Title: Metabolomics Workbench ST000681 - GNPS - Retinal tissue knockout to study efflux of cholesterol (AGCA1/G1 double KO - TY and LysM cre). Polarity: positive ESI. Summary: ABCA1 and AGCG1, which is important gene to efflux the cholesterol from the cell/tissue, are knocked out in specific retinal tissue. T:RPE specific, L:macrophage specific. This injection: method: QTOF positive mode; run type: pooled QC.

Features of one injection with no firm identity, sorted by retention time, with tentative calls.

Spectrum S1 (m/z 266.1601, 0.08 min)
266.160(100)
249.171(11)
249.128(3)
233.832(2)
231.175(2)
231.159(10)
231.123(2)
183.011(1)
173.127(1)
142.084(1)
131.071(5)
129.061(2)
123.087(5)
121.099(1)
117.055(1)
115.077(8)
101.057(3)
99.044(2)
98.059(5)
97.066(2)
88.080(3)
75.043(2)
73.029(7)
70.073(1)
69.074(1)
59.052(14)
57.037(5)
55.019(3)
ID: Precursor loses H2O + NH3 to 231.123. Small ions: 131.071 C6H11O3+, 73.029 C3H5O2+, 55.019 C3H3O+.

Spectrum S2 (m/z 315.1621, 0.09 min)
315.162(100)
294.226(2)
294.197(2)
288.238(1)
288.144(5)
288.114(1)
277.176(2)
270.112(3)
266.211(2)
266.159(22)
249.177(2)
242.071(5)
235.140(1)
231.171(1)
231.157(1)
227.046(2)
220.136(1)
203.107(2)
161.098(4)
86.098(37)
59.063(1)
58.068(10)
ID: Composition C19H24ClN2+; not identified further.

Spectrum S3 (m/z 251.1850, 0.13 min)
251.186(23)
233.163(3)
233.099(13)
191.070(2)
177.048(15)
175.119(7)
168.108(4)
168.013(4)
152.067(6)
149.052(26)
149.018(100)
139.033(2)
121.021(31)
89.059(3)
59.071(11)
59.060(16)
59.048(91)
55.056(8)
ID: Small ions: 59.060 C2H7N2+, 59.048 C3H7O+.
